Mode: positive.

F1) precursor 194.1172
strong (>30%): 194.1175 [C11H16NO2+ precursor] 135.0440 [C8H7O2+ loss of C3H9N] 147.0635
medium (5-30%): 58.0655 [C3H8N+] 133.1010 [C10H13+ loss of CH3NO2] 137.0708 105.0333 [C7H5O+ loss of C4H11NO] 152.0708 [C8H10NO2+ loss of C3H6] 70.0654 [C4H8N+] 61.0400 134.0596 [C8H8NO+ loss of C3H8O] 91.0544 [C7H7+] 146.0600 [C9H8NO+ loss of C2H8O] 105.0698 [C8H9+ loss of C3H7NO2]
Ion C11H16NO2+, likely [M+H]+ of C11H15NO2; structure open. (p = 0.77). Observed at 1.4 min.

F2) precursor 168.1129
strong (>30%): 168.1131 [C8H14N3O+ precursor]
medium (5-30%): 153.0896 [C7H11N3O+•] 98.0964 [C6H12N+ loss of C2H2N2O]
weak (<5%): 124.0504 [C5H6N3O+ loss of C3H8] 139.0863 [C7H11N2O+ loss of CH3N] 123.0803 114.0661 [C4H8N3O+ loss of C4H6] 140.1181 [C7H14N3+ loss of CO] 95.0853 [C7H11+ loss of CH3N3O] 126.0548 107.0854 142.0611 150.0550 93.0698 [C7H9+ loss of CH5N3O]
Ion C8H14N3O+, likely [M+H]+ of C8H13N3O; structure open. (p = 0.86). Observed at 1.3 min.

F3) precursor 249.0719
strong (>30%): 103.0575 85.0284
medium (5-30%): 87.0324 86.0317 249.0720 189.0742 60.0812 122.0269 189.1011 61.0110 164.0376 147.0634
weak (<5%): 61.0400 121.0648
By mass alone: 85.0284 C4H5O2+, 60.0812 C3H10N+. Tentative formulas, best first: C9H17N2O2S2+, score 0.20. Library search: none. Observed at 1.4 min.

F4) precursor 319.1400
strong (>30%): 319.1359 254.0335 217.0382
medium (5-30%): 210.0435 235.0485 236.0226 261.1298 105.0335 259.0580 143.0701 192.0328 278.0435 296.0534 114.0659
By mass alone: 143.0701 C7H11O3+, 114.0659 C4H8N3O+. No formula scored well. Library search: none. Observed at 1.5 min.

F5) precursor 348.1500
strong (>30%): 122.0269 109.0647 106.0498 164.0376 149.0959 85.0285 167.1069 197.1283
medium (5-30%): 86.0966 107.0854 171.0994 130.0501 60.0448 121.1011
By mass alone: 130.0501 C5H8NO3+, 121.1011 C9H13+, 109.0647 C7H9O+, 107.0854 C8H11+, 106.0498 C3H8NO3+, 86.0966 C5H12N+, 85.0285 C4H5O2+, 60.0448 C2H6NO+. No formula scored well. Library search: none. Observed at 1.2 min.

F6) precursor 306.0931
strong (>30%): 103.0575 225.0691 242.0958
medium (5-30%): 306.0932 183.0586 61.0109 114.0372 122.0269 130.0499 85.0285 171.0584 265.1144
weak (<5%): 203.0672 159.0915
Tentative formulas, best first: C11H20N3O3S2+, score 0.85. The first would be C11H19N3O3S2 as [M+H]+. Under C11H20N3O3S2+: fragments: 242.0958 C10H16N3O2S+, 225.0691 C10H13N2O2S+, 203.0672 C8H15N2S2+, 183.0586 C8H11N2OS+, 171.0584 C7H11N2OS+, 159.0915 C10H11N2+, 130.0499 C5H8NO3+, 122.0269 C3H8NO2S+, 114.0372 C5H8NS+, 103.0575 C5H11S+, 85.0285 C4H5O2+, 61.0109 C2H5S+. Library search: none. Observed at 1.4 min.

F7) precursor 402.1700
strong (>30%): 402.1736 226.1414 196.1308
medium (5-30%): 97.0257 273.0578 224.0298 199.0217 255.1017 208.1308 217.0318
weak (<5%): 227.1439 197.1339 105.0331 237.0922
No formula scored well. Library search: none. Observed at 1.5 min.

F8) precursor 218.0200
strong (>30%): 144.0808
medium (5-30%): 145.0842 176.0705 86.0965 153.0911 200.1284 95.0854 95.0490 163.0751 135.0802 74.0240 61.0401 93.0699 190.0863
By mass alone: 95.0490 C6H7O+, 74.0240 C2H4NO2+. No formula scored well. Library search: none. Observed at 1.5 min.

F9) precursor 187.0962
strong (>30%): 85.0284 [C4H5O2+]
medium (5-30%): 146.0600 123.0804 [C8H11O+ loss of CH2O2 + H2O] 69.0338 [C4H5O+] 127.0947 95.0854 [C7H11+ loss of C2H4O4] 81.0700 [C6H9+] 132.0444 151.0753 [C9H11O2+ loss of 2 H2O] 126.0550 178.0497 160.0395
weak (<5%): 120.0477 127.0389 [C6H7O3+ loss of C3H8O]
Ion C9H15O4+, likely [M+H]+ of C9H14O4; structure open. (p = 0.85). Observed at 1.4 min.

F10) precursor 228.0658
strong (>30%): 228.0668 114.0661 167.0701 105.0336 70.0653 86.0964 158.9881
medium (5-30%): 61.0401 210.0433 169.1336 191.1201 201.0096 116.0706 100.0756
Ion formula probably C8H15NNaO3S+. This ion alone may not settle the call. Observed at 1.4 min.

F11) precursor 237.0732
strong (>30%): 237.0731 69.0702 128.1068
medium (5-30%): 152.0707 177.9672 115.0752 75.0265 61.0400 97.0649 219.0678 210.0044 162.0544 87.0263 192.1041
Ion formula C10H14NaO5+; adduct and structure open. This ion alone may not settle the call. Observed at 1.2 min.

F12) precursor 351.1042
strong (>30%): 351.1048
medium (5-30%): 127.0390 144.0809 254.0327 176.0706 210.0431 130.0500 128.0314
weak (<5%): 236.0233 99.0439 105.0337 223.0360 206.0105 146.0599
Ion formula C15H20NaO8+; adduct and structure open. This ion alone may not settle the call. Observed at 1.3 min.

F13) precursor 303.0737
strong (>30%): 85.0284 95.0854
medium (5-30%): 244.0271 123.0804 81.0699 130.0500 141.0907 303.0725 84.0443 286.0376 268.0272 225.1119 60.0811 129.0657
By mass alone: 130.0500 C5H8NO3+, 129.0657 C5H9N2O2+, 123.0804 C8H11O+, 95.0854 C7H11+, 85.0284 C4H5O2+, 84.0443 C4H6NO+, 81.0699 C6H9+, 60.0811 C3H10N+. No formula scored well. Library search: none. Observed at 1.5 min.

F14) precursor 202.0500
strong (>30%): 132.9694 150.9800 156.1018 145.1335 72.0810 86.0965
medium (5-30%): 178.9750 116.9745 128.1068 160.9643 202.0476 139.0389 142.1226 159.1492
No formula scored well. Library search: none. Observed at 1.2 min.

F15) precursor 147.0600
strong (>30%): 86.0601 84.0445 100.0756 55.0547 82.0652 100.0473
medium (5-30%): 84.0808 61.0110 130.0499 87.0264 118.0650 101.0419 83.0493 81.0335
By mass alone: 100.0756 C5H10NO+, 86.0601 C4H8NO+, 84.0808 C5H10N+, 84.0445 C4H6NO+, 83.0493 C5H7O+, 82.0652 C5H8N+, 55.0547 C4H7+. No formula scored well. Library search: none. Observed at 1.2 min.

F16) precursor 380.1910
strong (>30%): 186.1487 [C10H20NO2+] 202.0472 [C8H10O6+•] 157.1223 [C9H17O2+]
medium (5-30%): 127.1116 [C8H15O+] 204.1594 [C10H22NO3+] 109.1012 [C8H13+] 155.1063 [C9H15O2+] 113.0596 [C6H9O2+] 114.0661 126.0913 [C7H12NO+] 111.1168 [C8H15+] 93.0698 [C7H9+] 168.1382 [C10H18NO+] 187.1521
Ion C16H30NO9+, likely [M+H]+ of C16H29NO9; structure open. (p = 0.78). Observed at 1.4 min.

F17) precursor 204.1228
strong (>30%): 128.1069 [C7H14NO+ loss of C2H4O3] 163.0025 60.0448 [C2H6NO+] 111.1167 [C8H15+ loss of CH3NO4] 84.9597 168.1382 85.0284 [C4H5O2+]
medium (5-30%): 144.9919 135.0076 116.9970 97.0648 [C6H9O+] 69.0701 [C5H9+] 98.9863 102.9701
Ion formula probably C9H18NO4+. (p = 0.83). Observed at 1.6 min.

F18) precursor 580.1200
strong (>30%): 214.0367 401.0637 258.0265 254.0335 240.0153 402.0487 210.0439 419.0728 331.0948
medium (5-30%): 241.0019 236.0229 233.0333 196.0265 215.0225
Tentative formulas, best first: C28H26N3O7S2+, score 0.11. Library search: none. Observed at 1.4 min.

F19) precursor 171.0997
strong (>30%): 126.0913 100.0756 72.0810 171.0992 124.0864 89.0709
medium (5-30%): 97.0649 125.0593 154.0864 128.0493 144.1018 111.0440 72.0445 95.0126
By mass alone: 126.0913 C7H12NO+, 124.0864 C6H10N3+, 111.0440 C6H7O2+, 100.0756 C5H10NO+, 97.0649 C6H9O+. No formula scored well. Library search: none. Observed at 1.4 min.

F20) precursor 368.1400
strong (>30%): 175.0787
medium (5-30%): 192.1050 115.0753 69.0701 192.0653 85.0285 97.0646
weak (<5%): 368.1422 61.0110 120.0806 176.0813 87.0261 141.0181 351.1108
By mass alone: 115.0753 C6H11O2+, 97.0646 C6H9O+, 85.0285 C4H5O2+, 69.0701 C5H9+. No formula scored well. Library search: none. Observed at 1.2 min.

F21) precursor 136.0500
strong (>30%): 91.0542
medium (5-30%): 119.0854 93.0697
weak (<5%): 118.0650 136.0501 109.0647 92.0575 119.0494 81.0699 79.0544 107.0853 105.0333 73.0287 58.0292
By mass alone: 91.0542 C7H7+. No formula scored well. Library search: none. Observed at 1.5 min.

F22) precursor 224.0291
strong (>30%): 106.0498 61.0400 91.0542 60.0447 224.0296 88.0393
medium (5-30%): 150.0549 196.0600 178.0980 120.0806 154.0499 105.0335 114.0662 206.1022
By mass alone: 88.0393 C3H6NO2+, 60.0447 C2H6NO+. No formula scored well. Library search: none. Observed at 1.4 min.

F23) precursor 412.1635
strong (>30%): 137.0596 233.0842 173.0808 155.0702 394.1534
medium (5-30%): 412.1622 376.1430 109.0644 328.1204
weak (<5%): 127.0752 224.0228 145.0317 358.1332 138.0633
Losses from the precursor: H2O to 394.1534, 2 H2O to 376.1430. By mass alone: 155.0702 C8H11O3+. No formula scored well. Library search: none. Observed at 1.2 min.

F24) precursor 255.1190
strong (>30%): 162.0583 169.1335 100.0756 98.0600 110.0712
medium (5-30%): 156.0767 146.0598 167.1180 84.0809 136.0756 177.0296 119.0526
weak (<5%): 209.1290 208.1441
By mass alone: 156.0767 C6H10N3O2+, 110.0712 C5H8N3+. Tentative formulas, best first: C9H23N2O2S2+, score 0.31. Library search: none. Observed at 1.1 min.

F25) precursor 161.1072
strong (>30%): 144.0807 [C10H10N+ loss of NH3]
medium (5-30%): 98.0600 132.9693 55.0547 [C4H7+] 145.0842 150.9799
weak (<5%): 105.0333
Ion C10H13N2+, likely [M+H]+ of C10H12N2; structure open. (p = 0.73). Observed at 1.2 min.
Candidates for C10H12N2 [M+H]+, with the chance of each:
- Tryptamine, NCCc1c[nH]c2ccccc12 (17%)
- (2-methyl-3H-indol-5-yl)methanamine, CC1=Nc2ccc(CN)cc2C1 (5%)
- not listed (78%)

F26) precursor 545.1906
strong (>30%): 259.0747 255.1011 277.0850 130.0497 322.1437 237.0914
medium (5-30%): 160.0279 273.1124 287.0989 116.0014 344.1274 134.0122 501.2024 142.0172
Losses from the precursor: CO2 to 501.2024. By mass alone: 130.0497 C5H8NO3+. No formula scored well. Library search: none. Observed at 1.5 min.

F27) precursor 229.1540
strong (>30%): 70.0654 [C4H8N+] 158.9878 116.0704 [C5H10NO2+] 229.1553 [C11H21N2O3+ precursor] 201.0097 86.0964 [C5H12N+] 212.0378 137.0595 [C8H9O2+ loss of C3H12N2O]
medium (5-30%): 99.0804 [C6H11O+] 132.0653 [C5H10NO3+ loss of C6H11N] 186.9830 91.0542 [C7H7+] 109.0646 [C7H9O+] 151.0383
Ion C11H21N2O3+, likely [M+H]+ of C11H20N2O3; structure open. Likely class: Carboxylic acids and derivatives. (p = 0.81). Observed at 1.5 min.

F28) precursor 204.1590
strong (>30%): 128.1068 [C7H14NO+ loss of C3H8O2] 111.1167 [C8H15+ loss of C2H7NO3] 163.0025 60.0448 [C2H6NO+] 168.1382 [C10H18NO+ loss of 2 H2O] 85.0284 [C4H5O2+] 84.9597
medium (5-30%): 204.1592 [C10H22NO3+ precursor] 135.0075 97.0648 [C6H9O+] 144.9921 116.9970 69.0701 [C5H9+] 98.9866
Ion C10H22NO3+, likely [M+H]+ of C10H21NO3; structure open. (p = 0.75). Observed at 1.5 min.

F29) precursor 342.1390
strong (>30%): 162.0759 [C6H12NO4+] 85.0285 [C4H5O2+] 255.1025 73.0649 [C4H9O+] 237.0920 180.0868 [C6H14NO5+] 103.0390 [C4H7O3+] 105.0336 [C7H5O+] 97.0284 [C5H5O2+] 258.0265 144.0653 [C6H10NO3+]
medium (5-30%): 127.0391 [C6H7O3+] 297.1542 89.0599 [C4H9O2+]
Ion formula probably C12H24NO10+. (p = 0.86). Observed at 1.5 min.
Candidates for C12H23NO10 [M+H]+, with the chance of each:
- Trehalosamine, NC1C(OC2OC(CO)C(O)C(O)C2O)OC(CO)C(O)C1O (25%)
- 3-trehalosamine, NC1C(O)C(CO)OC(OC2OC(CO)C(O)C(O)C2O)C1O (6%)
- NC1C(O)C(CO)OC(OC2(CO)OC(CO)C(O)C2O)C1O (6%)
- lactosamine, NC(C=O)C(O)C(O)C(CO)OC1OC(CO)C(O)C(O)C1O (4%)
- NC(C=O)C(O)C(OC1OC(CO)C(O)C(O)C1O)C(O)CO (3%)
- not listed (56%)

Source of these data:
Organism or sample type: Homo sapiens
MS platform: Q Exactive
Study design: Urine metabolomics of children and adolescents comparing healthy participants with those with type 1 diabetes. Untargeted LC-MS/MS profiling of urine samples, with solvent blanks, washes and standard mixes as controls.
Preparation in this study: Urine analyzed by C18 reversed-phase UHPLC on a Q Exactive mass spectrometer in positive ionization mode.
This injection: method: C18 RP-UHPLC positive mode, Q Exactive; clinical group: type 1 diabetes; material: urine
Data set: SEED Grants - - Urine
